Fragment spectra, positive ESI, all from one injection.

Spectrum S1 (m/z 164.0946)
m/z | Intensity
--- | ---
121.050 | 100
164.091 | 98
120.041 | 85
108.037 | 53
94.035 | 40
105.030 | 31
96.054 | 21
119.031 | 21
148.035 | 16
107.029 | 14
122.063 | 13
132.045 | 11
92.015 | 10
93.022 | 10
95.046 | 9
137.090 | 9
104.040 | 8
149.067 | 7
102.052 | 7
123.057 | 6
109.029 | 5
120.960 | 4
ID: [M+H]+ of C7H9N5, probably 6-dimethylaminopurine, CN(C)c1ncnc2nc[nH]c12. Retention 3.0 min.

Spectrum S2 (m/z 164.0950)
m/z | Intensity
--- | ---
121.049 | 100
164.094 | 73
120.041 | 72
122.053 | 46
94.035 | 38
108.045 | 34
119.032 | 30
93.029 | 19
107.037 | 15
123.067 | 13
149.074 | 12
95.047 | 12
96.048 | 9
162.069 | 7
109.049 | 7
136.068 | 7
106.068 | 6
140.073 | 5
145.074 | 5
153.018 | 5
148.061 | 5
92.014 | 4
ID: [M+H]+ of C7H9N5, probably 6-dimethylaminopurine, CN(C)c1ncnc2nc[nH]c12. This scan alone may not settle the call. (p = 0.77). Retention 3.0 min.
Fragment ions: m/z 148.061 C6H6N5+ (loss of CH4) | m/z 123.067 C5H7N4+ (loss of C2H3N) | m/z 121.049 C5H5N4+ (loss of C2H5N)
Possible structures for C7H9N5 [M+H]+ (probability): 77% 6-dimethylaminopurine, CN(C)c1ncnc2nc[nH]c12 | 23% none of these

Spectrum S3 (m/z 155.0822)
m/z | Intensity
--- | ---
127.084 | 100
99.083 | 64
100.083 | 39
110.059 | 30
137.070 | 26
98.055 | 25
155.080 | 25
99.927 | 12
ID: Mass differences fit H2O to 137.070, CH3NO to 110.059. Retention 3.1 min.

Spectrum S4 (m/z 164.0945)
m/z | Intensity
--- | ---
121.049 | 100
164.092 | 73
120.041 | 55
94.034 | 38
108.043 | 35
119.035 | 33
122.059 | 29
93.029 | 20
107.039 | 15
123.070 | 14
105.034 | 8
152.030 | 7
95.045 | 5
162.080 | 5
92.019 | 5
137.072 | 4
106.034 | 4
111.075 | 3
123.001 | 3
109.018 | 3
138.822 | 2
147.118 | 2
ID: Best ion formula, uncertain: C7H10N5+. This spectrum alone may not be enough to confirm it. (p = 0.56). Retention 3.2 min.
Fragment ions: m/z 164.092 C7H10N5+ precursor | m/z 121.049 C5H5N4+ (loss of C2H5N) | m/z 119.035 C5H3N4+ (loss of C2H7N)
Possible structures for C7H9N5 [M+H]+ (probability): 28% 6-dimethylaminopurine, CN(C)c1ncnc2nc[nH]c12 | 72% none of these

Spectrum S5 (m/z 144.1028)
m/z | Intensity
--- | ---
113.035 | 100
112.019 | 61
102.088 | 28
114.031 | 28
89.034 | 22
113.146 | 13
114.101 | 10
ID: Ion formula C7H14NO2+; adduct and structure open. This scan alone may not settle the call. Some main peaks are unassigned, so the spectrum may be mixed. Retention 3.8 min.

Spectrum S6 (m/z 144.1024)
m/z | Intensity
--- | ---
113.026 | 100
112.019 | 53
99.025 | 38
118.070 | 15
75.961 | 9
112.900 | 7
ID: Ion formula C7H14NO2+; adduct and structure open. Some main peaks are unassigned, so the spectrum may be mixed. Retention 3.9 min.

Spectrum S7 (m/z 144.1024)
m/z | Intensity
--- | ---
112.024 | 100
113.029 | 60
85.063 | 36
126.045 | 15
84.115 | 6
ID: Best ion formula, uncertain: C7H14NO2+. Some main peaks are unassigned, so the spectrum may be mixed. Retention 4.0 min.

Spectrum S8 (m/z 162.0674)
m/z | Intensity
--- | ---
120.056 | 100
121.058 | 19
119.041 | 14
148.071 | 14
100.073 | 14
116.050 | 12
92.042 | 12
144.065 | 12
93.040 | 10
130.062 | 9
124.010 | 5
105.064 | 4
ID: C8H8N3O+; most likely C8H7N3O as [M+H]+. No structure assigned. This scan alone may not settle the call. (p = 0.85). Retention 4.1 min.
Fragment ions: m/z 120.056 C6H6N3+ (loss of C2H2O)
Possible structures for C8H7N3O [M+H]+ (probability): 11% 4-Acetylimidazo[4,5-c]pyridine, CC(=O)c1nccc2nc[nH]c12 | 5% 1-(7H-pyrrolo[2,3-d]pyrimidin-2-yl)ethanone, CC(=O)c1ncc2cc[nH]c2n1 | 84% none of these

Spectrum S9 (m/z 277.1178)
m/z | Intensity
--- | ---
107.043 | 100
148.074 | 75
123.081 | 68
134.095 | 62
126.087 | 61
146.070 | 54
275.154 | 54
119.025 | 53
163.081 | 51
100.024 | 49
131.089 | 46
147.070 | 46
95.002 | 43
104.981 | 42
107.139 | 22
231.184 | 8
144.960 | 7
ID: Ion formula C14H17N2O4+; adduct and structure open. This scan alone may not settle the call. Retention 4.1 min.

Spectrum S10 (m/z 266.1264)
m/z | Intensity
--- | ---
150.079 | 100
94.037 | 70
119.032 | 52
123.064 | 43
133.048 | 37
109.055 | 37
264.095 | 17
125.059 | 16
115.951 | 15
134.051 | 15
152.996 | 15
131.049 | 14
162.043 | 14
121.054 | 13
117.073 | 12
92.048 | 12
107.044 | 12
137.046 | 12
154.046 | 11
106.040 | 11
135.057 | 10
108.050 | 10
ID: Tentatively N6-Methyl-deoxyadenosine, CNc1ncnc2c1ncn2C1CC(O)C(CO)O1 or a related isomer (C11H15N5O3, [M+H]+). (p = 0.58). Retention 4.1 min.
Fragment ions: m/z 137.046 C5H5N4O+ | m/z 125.059 C7H9O2+ | m/z 107.044 C2H7N2O3+ | m/z 106.040 C5H4N3+ | m/z 92.048 C6H6N+
Possible structures for C11H15N5O3 [M+H]+ (probability): 11% N6-Methyl-deoxyadenosine, CNc1ncnc2c1ncn2C1CC(O)C(CO)O1 | 6% CNc1ncnc2c1ncn2C1OC(CO)C1CO | 83% none of these

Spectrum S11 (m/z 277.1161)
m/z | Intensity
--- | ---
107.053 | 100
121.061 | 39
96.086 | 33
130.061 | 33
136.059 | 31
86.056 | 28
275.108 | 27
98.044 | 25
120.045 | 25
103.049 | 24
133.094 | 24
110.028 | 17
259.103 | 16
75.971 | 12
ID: Best ion formula, uncertain: C14H17N2O4+. This scan alone may not settle the call. Retention 4.2 min.

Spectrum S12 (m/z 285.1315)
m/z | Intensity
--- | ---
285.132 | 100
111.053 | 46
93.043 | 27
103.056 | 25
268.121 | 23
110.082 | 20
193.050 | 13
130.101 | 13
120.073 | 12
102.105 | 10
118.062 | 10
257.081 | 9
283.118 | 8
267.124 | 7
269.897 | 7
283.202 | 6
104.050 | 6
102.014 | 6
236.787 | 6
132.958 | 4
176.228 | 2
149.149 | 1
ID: Best ion formula, uncertain: C15H17N4O2+. This scan alone may not settle the call. Retention 4.3 min.

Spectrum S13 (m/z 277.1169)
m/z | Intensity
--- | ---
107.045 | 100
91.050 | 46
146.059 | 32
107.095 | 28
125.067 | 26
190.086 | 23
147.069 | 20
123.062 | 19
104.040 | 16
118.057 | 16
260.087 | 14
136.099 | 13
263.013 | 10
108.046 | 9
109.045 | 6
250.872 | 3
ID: Tentatively cyclo(3-Hydroxy-Pro-Tyr), O=C1NC(Cc2ccc(O)cc2)C(=O)N2CC(O)CC12 or a related isomer (C14H16N2O4, [M+H]+). This scan alone may not settle the call. (p = 0.51). Retention 4.3 min.
Fragment ions: m/z 190.086 C11H12NO2+ (loss of C3H5NO2) | m/z 146.059 C9H8NO+ | m/z 108.046 C6H6NO+ | m/z 107.045 C2H7N2O3+ | m/z 91.050 C2H7N2O2+
Possible structures for C14H16N2O4 [M+H]+ (probability): 39% cyclo(3-Hydroxy-Pro-Tyr), O=C1NC(Cc2ccc(O)cc2)C(=O)N2CC(O)CC12 | 61% none of these

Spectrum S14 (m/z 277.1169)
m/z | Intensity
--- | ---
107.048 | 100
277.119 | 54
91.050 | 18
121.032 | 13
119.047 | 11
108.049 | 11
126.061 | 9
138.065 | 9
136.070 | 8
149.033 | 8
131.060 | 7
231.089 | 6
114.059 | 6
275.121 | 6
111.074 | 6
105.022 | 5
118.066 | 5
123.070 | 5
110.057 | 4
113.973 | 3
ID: Tentatively cyclo(3-Hydroxy-Pro-Tyr), O=C1NC(Cc2ccc(O)cc2)C(=O)N2CC(O)CC12 or a related isomer (C14H16N2O4, [M+H]+). Class: Carboxylic acids and derivatives. (p = 0.52). Retention 4.3 min.
Fragment ions: m/z 277.119 C14H17N2O4+ precursor | m/z 149.033 C7H5N2O2+ | m/z 131.060 C8H7N2+ | m/z 119.047 C8H7O+ | m/z 118.066 C8H8N+ | m/z 107.048 C7H7O+ | m/z 91.050 C2H7N2O2+
Possible structures for C14H16N2O4 [M+H]+ (probability): 43% cyclo(3-Hydroxy-Pro-Tyr), O=C1NC(Cc2ccc(O)cc2)C(=O)N2CC(O)CC12 | 57% none of these

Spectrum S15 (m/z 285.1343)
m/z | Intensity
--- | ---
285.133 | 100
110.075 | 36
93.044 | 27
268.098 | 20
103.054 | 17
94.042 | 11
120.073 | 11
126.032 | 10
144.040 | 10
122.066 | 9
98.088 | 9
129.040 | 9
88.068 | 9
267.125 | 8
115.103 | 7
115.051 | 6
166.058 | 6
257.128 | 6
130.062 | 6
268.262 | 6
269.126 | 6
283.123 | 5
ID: Best ion formula, uncertain: C15H17N4O2+. This scan alone may not settle the call. Retention 4.3 min.

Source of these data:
Sample origin: Bacteria (unidentified marine isolate)
Mass spectrometer: micrOTOF-Q II
Preparation in this study: Cultures in A1 liquid medium extracted with ethyl acetate; reverse phase C18 LC-MS on micrOTOF-Q II, electrospray positive mode.
Study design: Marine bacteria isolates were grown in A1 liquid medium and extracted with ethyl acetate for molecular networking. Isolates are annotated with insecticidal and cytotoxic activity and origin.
Sample: material: bacterial culture extract; extract: ethyl acetate; insecticidal activity class: C; method: C18 reverse phase, ESI positive, micrOTOF-Q II; medium: A1 liquid medium
Dataset: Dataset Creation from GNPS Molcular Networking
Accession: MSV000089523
